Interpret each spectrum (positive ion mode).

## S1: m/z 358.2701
VERY STRONG, above 60% of base peak: 86.0966 [C5H12N+]
STRONG, 25-60%: 199.1806 [C11H23N2O+]
MEDIUM, 5-25%: 227.1757 [C12H23N2O2+] 245.1864 [C12H25N2O3+]
Annotation: Ion C18H36N3O4+, likely [M+H]+ of C18H35N3O4; structure open. RT 4.5 min.
Structure candidates for C18H35N3O4 [M+H]+, most likely first: 0.15 Leu-leu-leu, CC(C)CC(N)C(=O)NC(CC(C)C)C(=O)NC(CC(C)C)C(=O)O; 0.04 Ile-Ile-Ile, CCC(C)C(N)C(=O)NC(C(=O)NC(C(=O)O)C(C)CC)C(C)CC; 0.81 something else

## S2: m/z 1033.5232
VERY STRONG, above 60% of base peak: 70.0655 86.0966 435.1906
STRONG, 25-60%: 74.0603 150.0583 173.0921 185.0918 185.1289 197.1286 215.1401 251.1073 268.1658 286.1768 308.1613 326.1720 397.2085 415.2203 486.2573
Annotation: Fragments with one fitting formula: 173.0921 C7H13N2O3+, 86.0966 C5H12N+, 74.0603 C3H8NO+, 70.0655 C4H8N+. Possible markers: 86.0966 (leucine or isoleucine immonium), 70.0655 (proline immonium). RT 4.6 min.

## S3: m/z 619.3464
VERY STRONG, above 60% of base peak: 70.0655 [C4H8N+]
STRONG, 25-60%: 72.0812 [C4H10N+] 86.0966 [C5H12N+] 120.0809 [C8H10N+] 185.0924 [C8H13N2O3+] 217.1339 [C13H17N2O+] 314.1500 [C17H20N3O3+]
MEDIUM, 5-25%: 157.0974 [C7H13N2O2+] 167.0816 [C8H11N2O2+] 173.1288 [C8H17N2O2+] 175.1074 [C7H15N2O3+] 201.1238 [C9H17N2O3+] 245.1289 [C14H17N2O2+] 280.1661 [C14H22N3O3+] 298.1758 [C14H24N3O4+] 332.1602 [C17H22N3O4+] 427.2364 619.3420 [precursor]
Annotation: Ion C30H47N6O8+, likely [M+H]+ of C30H46N6O8; structure open. RT 4.6 min.
Structure candidates for C30H46N6O8 [M+H]+, most likely first: 0.10 CC(C)CC(NC(=O)C(CO)NC(=O)C1CCCN1C(=O)C(N)Cc1ccccc1)C(=O)NC(C(=O)NCC(=O)O)C(C)C (in silico); 0.03 CCC(C)C(NC(=O)C(CO)NC(=O)C1CCCN1C(=O)C(N)Cc1ccccc1)C(=O)NC(C(=O)NCC(=O)O)C(C)C (in silico); 0.87 something else

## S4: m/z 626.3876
VERY STRONG, above 60% of base peak: 70.0655 [C4H8N+] 86.0966 [C5H12N+] 212.1033 [C9H14N3O3+] 297.1920
STRONG, 25-60%: 72.0812 [C4H10N+] 155.0813 [C7H11N2O2+] 325.1871
MEDIUM, 5-25%: 84.0446 [C4H6NO+] 102.0551 [C4H8NO2+] 110.0714 [C5H8N3+] 116.0708 [C5H10NO2+] 120.0809 [C8H10N+] 129.1022 136.0760 [C8H10NO+] 222.0980 410.2769 [C20H36N5O4+] 438.2716 [C21H36N5O5+] 626.3906 [precursor]
Annotation: Tentatively CCC(C)C(NC(=O)CNC(=O)C(CC(C)C)NC(=O)C1CCCN1)C(=O)NC(C(=O)NCC(=O)NCC(=O)O)C(C)CC or a related isomer (C29H51N7O8, [M+H]+). Likely class: Polypeptides. RT 4.6 min.

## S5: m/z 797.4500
VERY STRONG, above 60% of base peak: 70.0655 [C4H8N+] 72.0811 [C4H10N+] 86.0965 [C5H12N+] 212.1033 [C9H14N3O3+]
STRONG, 25-60%: 214.1191 [C9H16N3O3+] 471.2545
MEDIUM, 5-25%: 84.0810 [C5H10N+] 110.0714 [C5H8N3+] 120.0811 [C8H10N+] 129.1023 136.0759 [C8H10NO+] 147.0768 [C5H11N2O3+] 155.0819 [C7H11N2O2+] 169.0970 [C8H13N2O2+] 183.1141 [C9H15N2O2+] 184.1086 [C8H14N3O2+] 260.1607 [C11H22N3O4+] 325.1863 [C14H29O8+]
Annotation: Ion C35H61N10O11+, likely [M+H]+ of C35H60N10O11; structure open. Likely class: Polypeptides. RT 4.5 min.

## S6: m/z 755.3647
VERY STRONG, above 60% of base peak: 86.0966 [C5H12N+]
STRONG, 25-60%: 136.0758 [C8H10NO+]
MEDIUM, 5-25%: 70.0655 [C4H8N+] 72.0811 [C4H10N+] 110.0713 [C5H8N3+] 120.0807 [C8H10N+] 142.1225 [C8H16NO+] 187.1448 [C9H19N2O2+] 197.1288 [C10H17N2O2+] 215.1389 [C10H19N2O3+] 249.1586 [C12H19N5O+•] 251.1025 [C12H15N2O4+] 263.1421 279.0971 [C13H15N2O5+] 312.1546 330.1660 [C14H24N3O6+] 465.2359 493.2257
Annotation: Ion C34H55N6O11S+, likely [M+H]+ of C34H54N6O11S; structure open. RT 4.6 min.

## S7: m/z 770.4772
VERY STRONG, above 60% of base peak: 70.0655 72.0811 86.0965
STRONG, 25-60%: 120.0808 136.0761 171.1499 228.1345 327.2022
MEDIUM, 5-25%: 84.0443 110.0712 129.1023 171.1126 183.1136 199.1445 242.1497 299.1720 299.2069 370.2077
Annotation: Fragments with one fitting formula: 171.1499 C9H19N2O+, 136.0761 C8H10NO+, 120.0808 C8H10N+, 110.0712 C5H8N3+, 86.0965 C5H12N+, 84.0443 C4H6NO+, 72.0811 C4H10N+, 70.0655 C4H8N+. Possible markers: 136.0761 (tyrosine immonium), 120.0808 (phenylalanine immonium), 110.0712 (histidine immonium). RT 4.5 min.

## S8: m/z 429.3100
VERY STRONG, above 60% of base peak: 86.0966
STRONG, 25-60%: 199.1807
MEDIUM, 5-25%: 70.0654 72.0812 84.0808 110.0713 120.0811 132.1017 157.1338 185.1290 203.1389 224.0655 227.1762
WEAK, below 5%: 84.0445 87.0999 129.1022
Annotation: Candidate ion formulas, none certain: C26H41N2O3+ 0.16. Fragments with one fitting formula: 157.1338 C8H17N2O+, 132.1017 C6H14NO2+, 120.0811 C8H10N+, 110.0713 C5H8N3+, 86.0966 C5H12N+, 84.0808 C5H10N+, 72.0812 C4H10N+, 70.0654 C4H8N+. Possible markers: 86.0966 (leucine or isoleucine immonium). RT 4.7 min.

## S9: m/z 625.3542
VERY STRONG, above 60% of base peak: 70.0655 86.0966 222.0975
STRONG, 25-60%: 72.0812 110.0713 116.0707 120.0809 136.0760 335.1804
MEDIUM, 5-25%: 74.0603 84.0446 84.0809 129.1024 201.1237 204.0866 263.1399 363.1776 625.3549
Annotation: Fragments with one fitting formula: 136.0760 C8H10NO+, 120.0809 C8H10N+, 116.0707 C5H10NO2+, 110.0713 C5H8N3+, 86.0966 C5H12N+, 84.0809 C5H10N+, 84.0446 C4H6NO+, 74.0603 C3H8NO+, 72.0812 C4H10N+, 70.0655 C4H8N+. Possible markers: 136.0760 (tyrosine immonium), 120.0809 (phenylalanine immonium), 110.0713 (histidine immonium). RT 4.6 min.

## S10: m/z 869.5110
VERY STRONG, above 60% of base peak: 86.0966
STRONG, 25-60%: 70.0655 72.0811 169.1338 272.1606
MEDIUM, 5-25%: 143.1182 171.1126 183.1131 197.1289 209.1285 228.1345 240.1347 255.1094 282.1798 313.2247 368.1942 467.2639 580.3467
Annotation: Fragments with one fitting formula: 171.1126 C8H15N2O2+, 169.1338 C9H17N2O+, 143.1182 C7H15N2O+, 86.0966 C5H12N+, 72.0811 C4H10N+, 70.0655 C4H8N+. Possible markers: 86.0966 (leucine or isoleucine immonium), 70.0655 (proline immonium). RT 4.5 min.

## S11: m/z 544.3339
VERY STRONG, above 60% of base peak: 86.0966 [C5H12N+]
STRONG, 25-60%: 72.0811 [C4H10N+] 110.0714 [C5H8N3+] 215.1394 [C10H19N2O3+]
MEDIUM, 5-25%: 70.0655 [C4H8N+] 84.0445 [C4H6NO+] 84.0812 [C5H10N+] 102.0552 [C4H8NO2+] 120.0809 [C8H10N+] 129.1022 136.0762 [C8H10NO+] 143.1181 [C7H15N2O+] 157.1336 [C8H17N2O+] 171.1124 [C8H15N2O2+] 185.1291 [C9H17N2O2+] 197.1282 [C10H17N2O2+] 243.1340 [C11H19N2O4+] 303.1446 [C14H23O7+]
Annotation: Tentative composition C25H46N5O8+. RT 4.5 min.

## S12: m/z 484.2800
VERY STRONG, above 60% of base peak: 206.1178 [C12H16NO2+] 318.2177 [C18H28N3O2+]
STRONG, 25-60%: 86.0966 [C5H12N+] 336.2284 [C18H30N3O3+]
MEDIUM, 5-25%: 70.0655 [C4H8N+] 72.0811 [C4H10N+] 84.0809 [C5H10N+] 107.0491 [C7H7O+] 110.0713 [C5H8N3+] 114.0914 [C6H12NO+] 120.0809 [C8H10N+] 171.1498 [C9H19N2O+] 205.1329 [C12H17N2O+] 207.1219 277.1913 [C16H25N2O2+] 319.2021 [C18H27N2O3+] 484.2805 [precursor]
WEAK, below 5%: 149.0600 [C9H9O2+]
Annotation: [M+H]+ of C27H37N3O5; best candidate, uncertain: CC(=O)NCCCCN(CCCNC(=O)CCc1ccc(O)cc1)C(=O)CCc1ccc(O)cc1. RT 4.6 min.
Structure candidates for C27H37N3O5 [M+H]+, most likely first: 0.64 CC(=O)NCCCCN(CCCNC(=O)CCc1ccc(O)cc1)C(=O)CCc1ccc(O)cc1; 0.36 something else

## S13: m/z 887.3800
VERY STRONG, above 60% of base peak: 120.0809 [C8H10N+]
STRONG, 25-60%: 86.0966 [C5H12N+]
MEDIUM, 5-25%: 70.0655 [C4H8N+] 91.9299 207.1143 217.0977 [C12H13N2O2+] 235.1084 [C12H15N2O3+] 263.1037 320.1251 332.1244 [C16H18N3O5+]
WEAK, below 5%: 136.0757 [C8H10NO+] 189.1018 [C11H13N2O+] 350.1349 [C16H20N3O6+]
Annotation: Tentative composition C40H55N8O15+. RT 4.5 min.

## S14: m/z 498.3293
VERY STRONG, above 60% of base peak: 70.0655 [C4H8N+] 229.1550 [C11H21N2O3+]
STRONG, 25-60%: 72.0811 [C4H10N+] 86.0966 [C5H12N+]
MEDIUM, 5-25%: 84.0810 [C5H10N+] 110.0715 [C5H8N3+] 120.0809 [C8H10N+] 129.1023 136.0759 [C8H10NO+] 143.1182 [C7H15N2O+] 171.1130 [C8H15N2O2+] 187.1447 [C9H19N2O2+]
WEAK, below 5%: 84.0446 [C4H6NO+] 101.0712 [C4H9N2O+] 183.1489 [C10H19N2O+] 215.1396 [C10H19N2O3+] 230.1586
Annotation: Tentatively CCC(C)C(N)C(=O)NC(C(=O)N1CCCC1C(=O)NC(C(=O)NC(C)C(=O)O)C(C)C)C(C)C or a related isomer (C24H43N5O6, [M+H]+). Likely class: Polypeptides. RT 4.7 min.

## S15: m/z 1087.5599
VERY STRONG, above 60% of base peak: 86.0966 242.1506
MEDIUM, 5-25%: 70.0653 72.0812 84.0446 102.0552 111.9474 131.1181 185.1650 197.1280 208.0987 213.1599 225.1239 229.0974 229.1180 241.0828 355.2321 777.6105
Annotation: Fragments with one fitting formula: 131.1181 C6H15N2O+, 102.0552 C4H8NO2+, 86.0966 C5H12N+, 84.0446 C4H6NO+, 72.0812 C4H10N+, 70.0653 C4H8N+. Possible markers: 86.0966 (leucine or isoleucine immonium). RT 4.7 min.

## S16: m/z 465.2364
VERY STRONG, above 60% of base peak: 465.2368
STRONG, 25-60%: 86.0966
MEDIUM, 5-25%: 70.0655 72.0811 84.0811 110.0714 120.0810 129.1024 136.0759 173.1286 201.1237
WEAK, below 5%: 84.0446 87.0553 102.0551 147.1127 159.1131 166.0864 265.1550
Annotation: Fragments with one fitting formula: 173.1286 C8H17N2O2+, 159.1131 C7H15N2O2+, 147.1127 C6H15N2O2+, 136.0759 C8H10NO+, 120.0810 C8H10N+, 110.0714 C5H8N3+, 102.0551 C4H8NO2+, 87.0553 C3H7N2O+, 86.0966 C5H12N+, 84.0811 C5H10N+, 84.0446 C4H6NO+, 72.0811 C4H10N+, 70.0655 C4H8N+. Possible markers: 136.0759 (tyrosine immonium), 120.0810 (phenylalanine immonium), 110.0714 (histidine immonium). RT 4.5 min.

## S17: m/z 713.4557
VERY STRONG, above 60% of base peak: 86.0966 [C5H12N+]
STRONG, 25-60%: 70.0655 [C4H8N+] 147.0767 [C5H11N2O3+] 199.1806 [C11H23N2O+] 227.1758 [C12H23N2O2+]
MEDIUM, 5-25%: 72.0811 [C4H10N+] 84.0446 [C4H6NO+] 101.0710 [C4H9N2O+] 120.0811 [C8H10N+] 130.0502 [C5H8NO3+] 131.1182 [C6H15N2O+] 136.0758 [C8H10NO+] 183.1129 [C9H15N2O2+] 200.1395 [C9H18N3O2+] 228.1345 [C10H18N3O3+] 242.1502 [C11H20N3O3+] 246.1451 [C10H20N3O4+] 355.2359 [C18H27N8+]
Annotation: Tentative composition C33H61N8O9+. RT 4.5 min.

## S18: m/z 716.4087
VERY STRONG, above 60% of base peak: 86.0966 [C5H12N+]
STRONG, 25-60%: 70.0654 [C4H8N+] 603.3215 [C26H44N8NaO7+] 716.4084 [precursor]
MEDIUM, 5-25%: 72.0810 [C4H10N+] 84.0446 [C4H6NO+] 84.0810 [C5H10N+] 101.0712 [C4H9N2O+] 110.0712 [C5H8N3+] 120.0810 [C8H10N+] 129.1024 136.0757 [C8H10NO+] 286.1405 373.1959 419.2022 [C17H28N6NaO5+] 486.2817 532.2857
WEAK, below 5%: 74.0604 [C3H8NO+]
Annotation: Ion C32H55N9NaO8+, likely [M+Na]+ of C32H55N9O8; structure open. This ion alone may not settle the call. RT 4.6 min.

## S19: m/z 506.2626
VERY STRONG, above 60% of base peak: 506.2632 [precursor]
MEDIUM, 5-25%: 70.0655 [C4H8N+] 72.0811 [C4H10N+] 86.0966 [C5H12N+]
WEAK, below 5%: 74.0603 [C3H8NO+] 84.0446 [C4H6NO+] 84.0809 [C5H10N+] 101.0710 [C4H9N2O+] 102.0550 [C4H8NO2+] 104.0528 110.0716 [C5H8N3+] 116.0707 [C5H10NO2+] 120.0812 [C8H10N+] 129.1025 136.0756 [C8H10NO+] 141.1024 [C7H13N2O+] 150.0586 169.0974 [C8H13N2O2+]
Annotation: [M+Na]+ of C27H37N3O5; best candidate, uncertain: CC(=O)NCCCCN(CCCNC(=O)CCc1ccc(O)cc1)C(=O)CCc1ccc(O)cc1. This ion alone may not settle the call. RT 4.6 min.

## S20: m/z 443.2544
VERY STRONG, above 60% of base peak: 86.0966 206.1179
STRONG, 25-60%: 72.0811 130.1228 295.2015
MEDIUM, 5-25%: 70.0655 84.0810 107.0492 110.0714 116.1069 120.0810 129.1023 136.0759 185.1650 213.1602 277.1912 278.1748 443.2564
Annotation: Candidate ion formulas, none certain: C25H35N2O5+ 0.77. The first would be C25H34N2O5 as [M+H]+. If C25H35N2O5+: peaks explained: 295.2015 C16H27N2O3+, 278.1748 C16H24NO3+, 277.1912 C16H25N2O2+, 213.1602 C11H21N2O2+, 206.1179 C12H16NO2+, 185.1650 C10H21N2O+, 136.0759 C8H10NO+, 130.1228 C7H16NO+, 120.0810 C8H10N+, 116.1069 C6H14NO+, 107.0492 C7H7O+, 86.0966 C5H12N+, 84.0810 C5H10N+, 72.0811 C4H10N+, 70.0655 C4H8N+. RT 4.5 min.

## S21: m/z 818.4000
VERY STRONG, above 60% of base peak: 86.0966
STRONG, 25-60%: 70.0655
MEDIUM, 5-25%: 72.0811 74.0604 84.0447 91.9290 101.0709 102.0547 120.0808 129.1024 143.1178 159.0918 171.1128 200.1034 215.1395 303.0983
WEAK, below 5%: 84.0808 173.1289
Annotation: Fragments with one fitting formula: 171.1128 C8H15N2O2+, 159.0918 C10H11N2+, 143.1178 C7H15N2O+, 120.0808 C8H10N+, 102.0547 C4H8NO2+, 101.0709 C4H9N2O+, 86.0966 C5H12N+, 84.0447 C4H6NO+, 74.0604 C3H8NO+, 72.0811 C4H10N+, 70.0655 C4H8N+. Possible markers: 159.0918 (tryptophan immonium), 86.0966 (leucine or isoleucine immonium), 70.0655 (proline immonium). RT 4.6 min.

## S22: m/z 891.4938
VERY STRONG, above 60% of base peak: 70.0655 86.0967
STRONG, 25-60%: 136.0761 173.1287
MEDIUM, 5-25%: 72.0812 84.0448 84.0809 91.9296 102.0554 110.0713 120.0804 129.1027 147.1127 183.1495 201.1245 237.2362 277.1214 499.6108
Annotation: Fragments with one fitting formula: 173.1287 C8H17N2O2+, 147.1127 C6H15N2O2+, 136.0761 C8H10NO+, 110.0713 C5H8N3+, 102.0554 C4H8NO2+, 86.0967 C5H12N+, 84.0809 C5H10N+, 84.0448 C4H6NO+, 72.0812 C4H10N+, 70.0655 C4H8N+. Possible markers: 136.0761 (tyrosine immonium), 86.0967 (leucine or isoleucine immonium), 70.0655 (proline immonium). RT 4.5 min.

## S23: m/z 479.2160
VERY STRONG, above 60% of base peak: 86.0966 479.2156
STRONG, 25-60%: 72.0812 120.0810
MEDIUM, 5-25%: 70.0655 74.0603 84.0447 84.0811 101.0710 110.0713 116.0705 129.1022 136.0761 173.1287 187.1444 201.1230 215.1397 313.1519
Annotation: Fragments with one fitting formula: 173.1287 C8H17N2O2+, 136.0761 C8H10NO+, 120.0810 C8H10N+, 116.0705 C5H10NO2+, 110.0713 C5H8N3+, 101.0710 C4H9N2O+, 86.0966 C5H12N+, 84.0811 C5H10N+, 84.0447 C4H6NO+, 74.0603 C3H8NO+, 72.0812 C4H10N+, 70.0655 C4H8N+. Possible markers: 120.0810 (phenylalanine immonium), 86.0966 (leucine or isoleucine immonium), 84.0811 (lysine or pipecolate immonium). RT 4.5 min.

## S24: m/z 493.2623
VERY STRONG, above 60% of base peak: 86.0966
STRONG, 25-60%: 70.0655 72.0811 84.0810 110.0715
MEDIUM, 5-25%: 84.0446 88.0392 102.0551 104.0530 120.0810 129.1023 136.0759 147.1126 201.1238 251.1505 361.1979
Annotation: Candidate ion formulas, none certain: C19H37N6O9+ 0.16. Fragments with one fitting formula: 147.1126 C6H15N2O2+, 136.0759 C8H10NO+, 120.0810 C8H10N+, 110.0715 C5H8N3+, 102.0551 C4H8NO2+, 88.0392 C3H6NO2+, 86.0966 C5H12N+, 84.0810 C5H10N+, 84.0446 C4H6NO+, 72.0811 C4H10N+, 70.0655 C4H8N+. Possible markers: 120.0810 (phenylalanine immonium), 110.0715 (histidine immonium), 86.0966 (leucine or isoleucine immonium). RT 4.7 min.

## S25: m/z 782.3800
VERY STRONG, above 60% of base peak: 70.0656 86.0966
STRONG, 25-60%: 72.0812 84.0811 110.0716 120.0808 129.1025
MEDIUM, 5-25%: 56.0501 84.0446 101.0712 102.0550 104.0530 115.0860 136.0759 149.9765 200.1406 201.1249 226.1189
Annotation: Fragments with one fitting formula: 136.0759 C8H10NO+, 120.0808 C8H10N+, 110.0716 C5H8N3+, 102.0550 C4H8NO2+, 101.0712 C4H9N2O+, 86.0966 C5H12N+, 84.0811 C5H10N+, 84.0446 C4H6NO+, 72.0812 C4H10N+, 70.0656 C4H8N+. Possible markers: 120.0808 (phenylalanine immonium), 110.0716 (histidine immonium), 86.0966 (leucine or isoleucine immonium). RT 4.4 min.

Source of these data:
Organism or sample type: Mus musculus
MS platform: Q Exactive
Preparation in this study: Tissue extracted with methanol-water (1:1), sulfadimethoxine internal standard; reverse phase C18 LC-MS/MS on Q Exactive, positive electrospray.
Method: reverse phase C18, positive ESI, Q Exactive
Material: caecum
Extract: methanol-water (1:1)
Project: ABX 3D Mouse Plates 1-16
